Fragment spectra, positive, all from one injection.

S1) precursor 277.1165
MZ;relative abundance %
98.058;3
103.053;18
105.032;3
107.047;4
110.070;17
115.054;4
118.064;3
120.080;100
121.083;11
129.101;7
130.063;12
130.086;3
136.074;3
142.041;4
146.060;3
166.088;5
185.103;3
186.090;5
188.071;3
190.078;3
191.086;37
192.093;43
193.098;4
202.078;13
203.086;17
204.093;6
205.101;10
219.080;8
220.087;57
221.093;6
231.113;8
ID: Best ion formula, uncertain: C14H17N2O4+. A better scan would help confirm this. Some main peaks are unassigned, so the spectrum may be mixed. tR 2.2 min.

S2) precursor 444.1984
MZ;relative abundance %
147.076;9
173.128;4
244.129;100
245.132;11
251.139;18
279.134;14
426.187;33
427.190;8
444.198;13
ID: Losses from the precursor: H2O to 426.187. Tentative formulas, best first: C22H31NNaO7+, score 0.38. tR 2.3 min.

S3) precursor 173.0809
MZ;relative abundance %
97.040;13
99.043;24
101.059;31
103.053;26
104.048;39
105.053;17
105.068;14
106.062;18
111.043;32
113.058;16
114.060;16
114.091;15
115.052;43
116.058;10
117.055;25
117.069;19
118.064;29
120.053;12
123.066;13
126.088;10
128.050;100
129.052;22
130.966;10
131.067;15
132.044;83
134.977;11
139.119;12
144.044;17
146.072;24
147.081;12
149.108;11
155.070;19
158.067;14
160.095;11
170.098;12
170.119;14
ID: The ion is C8H13O4+. A better scan would help confirm this. Some main peaks are unassigned, so the spectrum may be mixed. tR 3.8 min.

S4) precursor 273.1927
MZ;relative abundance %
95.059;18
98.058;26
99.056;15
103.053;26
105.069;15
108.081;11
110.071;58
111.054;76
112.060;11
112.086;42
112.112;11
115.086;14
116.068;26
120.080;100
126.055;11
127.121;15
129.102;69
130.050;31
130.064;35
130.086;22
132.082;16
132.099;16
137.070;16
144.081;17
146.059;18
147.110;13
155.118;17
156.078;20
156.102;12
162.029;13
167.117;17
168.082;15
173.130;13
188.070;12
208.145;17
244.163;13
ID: Fragments with one fitting formula: 156.102 C8H14NO2+, 147.110 C6H15N2O2+, 127.121 C7H15N2+, 116.068 C5H10NO2+, 115.086 C5H11N2O+, 112.112 C7H14N+, 108.081 C7H10N+, 99.056 C4H7N2O+. Tentative formulas, best first: C17H25N2O+, score 0.27. tR 3.8 min.

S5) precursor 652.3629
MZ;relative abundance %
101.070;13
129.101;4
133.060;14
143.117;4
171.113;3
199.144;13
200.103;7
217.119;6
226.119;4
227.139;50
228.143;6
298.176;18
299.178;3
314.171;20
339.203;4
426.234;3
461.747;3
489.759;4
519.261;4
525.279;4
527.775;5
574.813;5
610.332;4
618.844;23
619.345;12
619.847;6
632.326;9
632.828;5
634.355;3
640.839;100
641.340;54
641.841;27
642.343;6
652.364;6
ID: Best ion formula, uncertain: C30H50N7O9+. Some main peaks are unassigned, so the spectrum may be mixed. tR 3.8 min.

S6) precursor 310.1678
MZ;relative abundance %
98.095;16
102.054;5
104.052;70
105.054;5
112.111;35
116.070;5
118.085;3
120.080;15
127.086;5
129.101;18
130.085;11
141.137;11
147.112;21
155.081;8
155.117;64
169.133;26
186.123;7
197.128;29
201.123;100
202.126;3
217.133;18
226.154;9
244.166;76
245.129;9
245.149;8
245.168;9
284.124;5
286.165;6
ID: Fragments with one fitting formula: 141.137 C8H17N2+, 112.111 C7H14N+, 98.095 C6H12N+. tR 4.4 min.

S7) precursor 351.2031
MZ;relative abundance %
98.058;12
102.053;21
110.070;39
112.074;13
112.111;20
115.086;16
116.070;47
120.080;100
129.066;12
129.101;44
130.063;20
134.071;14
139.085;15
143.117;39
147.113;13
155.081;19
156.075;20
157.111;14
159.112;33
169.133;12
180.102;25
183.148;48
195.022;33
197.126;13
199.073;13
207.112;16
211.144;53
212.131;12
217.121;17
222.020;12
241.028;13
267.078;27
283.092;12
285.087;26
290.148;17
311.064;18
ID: Fragments with one fitting formula: 116.070 C5H10NO2+, 115.086 C5H11N2O+, 112.111 C7H14N+, 102.053 C4H8NO2+. Tentative formulas, best first: C22H27N2O2+, score 0.31. tR 4.4 min.

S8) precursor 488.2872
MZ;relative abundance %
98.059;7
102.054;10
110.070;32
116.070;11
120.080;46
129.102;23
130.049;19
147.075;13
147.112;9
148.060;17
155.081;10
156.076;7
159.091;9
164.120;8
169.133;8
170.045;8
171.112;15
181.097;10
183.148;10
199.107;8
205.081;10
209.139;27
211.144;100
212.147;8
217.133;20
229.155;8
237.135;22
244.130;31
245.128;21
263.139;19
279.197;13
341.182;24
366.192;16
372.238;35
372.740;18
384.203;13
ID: Fragments with one fitting formula: 116.070 C5H10NO2+, 102.054 C4H8NO2+. tR 4.4 min.

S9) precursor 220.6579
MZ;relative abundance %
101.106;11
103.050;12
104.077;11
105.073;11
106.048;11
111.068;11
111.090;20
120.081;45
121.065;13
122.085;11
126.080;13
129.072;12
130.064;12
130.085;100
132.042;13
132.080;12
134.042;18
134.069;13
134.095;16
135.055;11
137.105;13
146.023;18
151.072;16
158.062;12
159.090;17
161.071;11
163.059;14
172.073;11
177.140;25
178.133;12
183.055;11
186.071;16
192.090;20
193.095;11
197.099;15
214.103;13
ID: Unknown. tR 4.5 min.

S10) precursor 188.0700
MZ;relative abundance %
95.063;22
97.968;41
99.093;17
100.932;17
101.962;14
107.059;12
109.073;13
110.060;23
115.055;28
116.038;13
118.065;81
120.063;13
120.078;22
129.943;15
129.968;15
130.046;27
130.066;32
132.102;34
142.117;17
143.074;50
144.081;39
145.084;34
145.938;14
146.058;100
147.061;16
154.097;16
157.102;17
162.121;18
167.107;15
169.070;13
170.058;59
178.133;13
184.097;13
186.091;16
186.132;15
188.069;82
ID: The ion is C11H10NO2+. tR 4.8 min.

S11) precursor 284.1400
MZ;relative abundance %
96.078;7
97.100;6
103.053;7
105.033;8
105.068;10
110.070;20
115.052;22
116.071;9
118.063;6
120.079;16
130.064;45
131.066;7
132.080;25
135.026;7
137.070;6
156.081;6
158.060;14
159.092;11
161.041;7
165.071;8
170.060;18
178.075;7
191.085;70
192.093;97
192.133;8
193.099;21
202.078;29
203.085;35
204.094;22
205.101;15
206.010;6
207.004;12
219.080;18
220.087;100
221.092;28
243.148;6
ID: Reads as calcium adduct ion (CaC10H25N2O3Na+). Confidence 0.52. tR 5.1 min.

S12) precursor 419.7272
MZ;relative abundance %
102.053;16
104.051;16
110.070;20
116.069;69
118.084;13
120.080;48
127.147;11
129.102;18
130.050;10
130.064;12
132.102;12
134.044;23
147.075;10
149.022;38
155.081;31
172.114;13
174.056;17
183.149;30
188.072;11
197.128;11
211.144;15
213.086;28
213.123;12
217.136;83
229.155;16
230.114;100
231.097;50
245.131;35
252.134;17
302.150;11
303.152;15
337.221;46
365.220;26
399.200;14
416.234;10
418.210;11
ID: Fragments with one fitting formula: 127.147 C9H19+, 118.084 C5H12NO2+, 116.069 C5H10NO2+, 102.053 C4H8NO2+. tR 5.3 min.

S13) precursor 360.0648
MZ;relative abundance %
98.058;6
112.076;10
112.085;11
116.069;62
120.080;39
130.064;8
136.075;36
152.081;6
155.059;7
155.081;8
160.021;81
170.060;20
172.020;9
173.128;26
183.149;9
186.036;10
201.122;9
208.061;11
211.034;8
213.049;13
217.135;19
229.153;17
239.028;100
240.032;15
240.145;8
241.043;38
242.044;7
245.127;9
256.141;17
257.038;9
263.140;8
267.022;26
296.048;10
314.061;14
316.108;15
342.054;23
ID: [M+H]+ of C16H13N3O5S; best candidate, uncertain: Indolokine A8, O=C(O)CNC(=O)C1=NC(C(=O)O)=C(c2c[nH]c3ccccc23)SC1. A better scan would help confirm this. Confidence 0.57. tR 5.5 min.
Chance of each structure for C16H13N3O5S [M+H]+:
Indolokine A8, O=C(O)CNC(=O)C1=NC(C(=O)O)=C(c2c[nH]c3ccccc23)SC1, p=0.57
none of these, p=0.43
Fragment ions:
98.058 C5H8NO+
130.064 C9H8N+
136.075 C8H10NO+
155.059 C10H7N2+
172.020 C10H6NS+
186.036 C11H8NS+
211.034 C8H7N2O5+
239.028 C13H7N2OS+
241.043 C13H9N2OS+
257.038 C13H9N2O2S+
296.048 C15H10N3O2S+ (loss of CH2O2 + H2O)
314.061 C15H12N3O3S+ (loss of CH2O2)
342.054 C16H12N3O4S+ (loss of H2O)

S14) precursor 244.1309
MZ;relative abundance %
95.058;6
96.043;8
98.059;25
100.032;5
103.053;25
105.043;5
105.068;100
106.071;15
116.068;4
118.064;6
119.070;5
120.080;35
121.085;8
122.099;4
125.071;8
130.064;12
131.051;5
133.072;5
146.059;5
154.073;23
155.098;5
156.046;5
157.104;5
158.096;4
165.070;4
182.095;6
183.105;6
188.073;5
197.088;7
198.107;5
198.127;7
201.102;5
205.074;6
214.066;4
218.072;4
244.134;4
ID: Best ion formula, uncertain: C15H18NO2+. Confidence 0.59. tR 5.6 min.
Fragment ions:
96.043 C5H6NO+
98.059 C5H8NO+
103.053 C8H7+
105.068 C8H9+
116.068 C5H10NO2+
118.064 C8H8N+
130.064 C9H8N+
146.059 C9H8NO+ (loss of C6H10O)
158.096 C11H12N+ (loss of C4H6O2)
165.070 C13H9+ (loss of C2H9NO2)
182.095 C13H12N+ (loss of C2H6O2)
198.127 C14H16N+ (loss of CH2O2)
244.134 C15H18NO2+ precursor

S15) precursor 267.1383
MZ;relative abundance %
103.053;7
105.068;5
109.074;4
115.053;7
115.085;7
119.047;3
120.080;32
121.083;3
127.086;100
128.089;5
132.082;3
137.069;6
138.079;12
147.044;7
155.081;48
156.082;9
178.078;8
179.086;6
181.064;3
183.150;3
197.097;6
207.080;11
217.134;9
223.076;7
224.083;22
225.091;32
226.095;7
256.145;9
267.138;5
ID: Losses from the precursor: C3H6 to 225.091. Fragments with one fitting formula: 115.085 C5H11N2O+. tR 5.6 min.

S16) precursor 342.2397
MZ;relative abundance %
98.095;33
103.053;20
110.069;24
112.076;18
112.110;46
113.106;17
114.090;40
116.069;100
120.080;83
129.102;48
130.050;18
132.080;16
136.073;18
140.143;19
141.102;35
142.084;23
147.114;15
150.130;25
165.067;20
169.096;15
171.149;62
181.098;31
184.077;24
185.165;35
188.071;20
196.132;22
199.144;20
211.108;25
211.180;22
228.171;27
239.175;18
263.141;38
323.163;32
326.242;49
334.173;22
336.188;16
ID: Fragments with one fitting formula: 140.143 C9H18N+, 116.069 C5H10NO2+, 113.106 C6H13N2+, 112.110 C7H14N+, 98.095 C6H12N+. tR 5.7 min.

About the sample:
Organism: Photorhabdus or Xenorhabdus
Acquired on: impact
Preparation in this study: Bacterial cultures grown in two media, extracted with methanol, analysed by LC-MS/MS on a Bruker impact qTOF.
Sample: method: Bruker impact qTOF LC-MS/MS; material: bacterial culture extract; extract: methanol
Study: PhotoXeno Thai screen
Keywords: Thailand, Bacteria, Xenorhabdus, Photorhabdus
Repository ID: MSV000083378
